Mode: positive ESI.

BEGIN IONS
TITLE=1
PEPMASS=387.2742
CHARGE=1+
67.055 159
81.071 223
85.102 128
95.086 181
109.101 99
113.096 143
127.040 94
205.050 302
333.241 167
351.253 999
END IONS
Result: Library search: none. Formula: undetermined. Low-mass fragments fit 127.040 C6H7O3+, 113.096 C7H13O+, 109.101 C8H13+, 95.086 C7H11+, 85.102 C6H13+. Observed at 226 s.

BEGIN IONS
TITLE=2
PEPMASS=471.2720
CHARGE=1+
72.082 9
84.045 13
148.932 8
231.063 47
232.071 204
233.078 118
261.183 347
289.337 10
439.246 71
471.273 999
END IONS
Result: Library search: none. Formula: undetermined. Observed at 227 s.

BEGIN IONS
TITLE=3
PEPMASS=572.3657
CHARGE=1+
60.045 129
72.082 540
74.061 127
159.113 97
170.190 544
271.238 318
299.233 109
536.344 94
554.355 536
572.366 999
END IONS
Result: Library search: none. Formula: undetermined. Low-mass fragments fit 170.190 C11H24N+, 159.113 C7H15N2O2+. Observed at 228 s.

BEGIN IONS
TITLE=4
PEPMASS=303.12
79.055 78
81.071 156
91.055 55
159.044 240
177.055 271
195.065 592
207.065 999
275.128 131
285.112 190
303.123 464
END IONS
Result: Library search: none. Formula: undetermined. Low-mass fragments fit 91.055 C7H7+. Observed at 231 s.

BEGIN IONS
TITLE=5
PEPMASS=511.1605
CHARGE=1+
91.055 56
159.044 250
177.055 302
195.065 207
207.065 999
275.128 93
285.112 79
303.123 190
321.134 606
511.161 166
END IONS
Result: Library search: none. Formula: undetermined. Low-mass fragments fit 91.055 C7H7+. Observed at 231 s.

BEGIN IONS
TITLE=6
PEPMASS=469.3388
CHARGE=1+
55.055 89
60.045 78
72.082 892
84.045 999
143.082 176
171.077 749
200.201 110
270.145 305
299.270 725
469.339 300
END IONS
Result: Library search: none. Formula: undetermined. Low-mass fragments fit 171.077 C7H11N2O3+, 143.082 C6H11N2O2+. Observed at 238 s.

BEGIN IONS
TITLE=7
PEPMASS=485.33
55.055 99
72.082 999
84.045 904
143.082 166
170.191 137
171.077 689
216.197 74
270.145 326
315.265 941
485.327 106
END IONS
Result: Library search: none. Formula: undetermined. Low-mass fragments fit 171.077 C7H11N2O3+, 170.191 C11H24N+, 143.082 C6H11N2O2+. Observed at 243 s.

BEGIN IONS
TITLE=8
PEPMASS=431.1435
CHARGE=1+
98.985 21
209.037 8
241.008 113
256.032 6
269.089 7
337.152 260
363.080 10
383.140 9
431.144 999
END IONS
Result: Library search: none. Formula: undetermined. Observed at 247 s.

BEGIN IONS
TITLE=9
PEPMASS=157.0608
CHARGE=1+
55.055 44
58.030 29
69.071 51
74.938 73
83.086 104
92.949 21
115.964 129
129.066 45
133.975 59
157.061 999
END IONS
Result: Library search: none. Formula: undetermined. Low-mass fragments fit 129.066 C5H9N2O2+. Observed at 248 s.

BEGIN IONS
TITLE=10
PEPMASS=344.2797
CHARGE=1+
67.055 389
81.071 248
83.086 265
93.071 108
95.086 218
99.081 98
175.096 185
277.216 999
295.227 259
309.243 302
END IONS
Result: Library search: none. Formula: undetermined. Low-mass fragments fit 99.081 C6H11O+. Observed at 249 s.

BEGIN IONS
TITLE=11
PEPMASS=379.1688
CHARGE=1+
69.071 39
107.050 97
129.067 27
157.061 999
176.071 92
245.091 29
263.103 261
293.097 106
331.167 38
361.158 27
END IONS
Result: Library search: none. Formula: undetermined. Low-mass fragments fit 157.061 C6H9N2O3+, 107.050 C7H7O+. Observed at 249 s.

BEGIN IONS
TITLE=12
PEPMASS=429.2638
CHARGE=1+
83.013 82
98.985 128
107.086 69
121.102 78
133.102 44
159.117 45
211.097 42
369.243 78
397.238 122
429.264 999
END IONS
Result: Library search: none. Formula: undetermined. Low-mass fragments fit 159.117 C12H15+, 133.102 C10H13+, 121.102 C9H13+, 107.086 C8H11+, 83.013 C4H3O2+. Observed at 257 s.

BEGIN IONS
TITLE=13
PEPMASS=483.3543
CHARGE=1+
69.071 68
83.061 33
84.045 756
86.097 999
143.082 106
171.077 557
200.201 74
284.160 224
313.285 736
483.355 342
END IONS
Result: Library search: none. Formula: undetermined. Low-mass fragments fit 171.077 C7H11N2O3+, 143.082 C6H11N2O2+. Observed at 259 s.

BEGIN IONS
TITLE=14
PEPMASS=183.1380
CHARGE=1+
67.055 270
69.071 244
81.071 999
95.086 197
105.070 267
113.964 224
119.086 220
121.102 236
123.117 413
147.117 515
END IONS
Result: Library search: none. Formula: undetermined. Low-mass fragments fit 123.117 C9H15+, 121.102 C9H13+, 95.086 C7H11+. Observed at 267 s.

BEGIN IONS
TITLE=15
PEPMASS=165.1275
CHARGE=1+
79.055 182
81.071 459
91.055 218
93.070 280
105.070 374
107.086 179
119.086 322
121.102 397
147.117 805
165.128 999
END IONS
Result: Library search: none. Formula: undetermined. Low-mass fragments fit 147.117 C11H15+, 121.102 C9H13+, 119.086 C9H11+, 107.086 C8H11+, 105.070 C8H9+, 93.070 C7H9+, 91.055 C7H7+. Often a marker: 91.055 (benzyl or tropylium); isomers are possible. Observed at 271 s.

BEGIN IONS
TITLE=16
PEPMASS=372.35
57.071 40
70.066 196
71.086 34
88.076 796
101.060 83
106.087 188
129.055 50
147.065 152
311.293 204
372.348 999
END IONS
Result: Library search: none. Formula: undetermined. Low-mass fragments fit 147.065 C6H11O4+, 129.055 C6H9O3+, 106.087 C4H12NO2+, 101.060 C5H9O2+, 88.076 C4H10NO+. Observed at 308 s.

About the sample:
Species: Penicillium brevicompactum
MS platform: Q Exactive Plus
Preparation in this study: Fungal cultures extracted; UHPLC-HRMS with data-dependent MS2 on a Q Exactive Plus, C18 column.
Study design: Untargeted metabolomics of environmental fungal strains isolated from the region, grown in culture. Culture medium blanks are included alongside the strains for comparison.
Method: UHPLC-HRMS ddMS2 C18 Q Exactive Plus
Project: environmental fungi dataset 01
Accession: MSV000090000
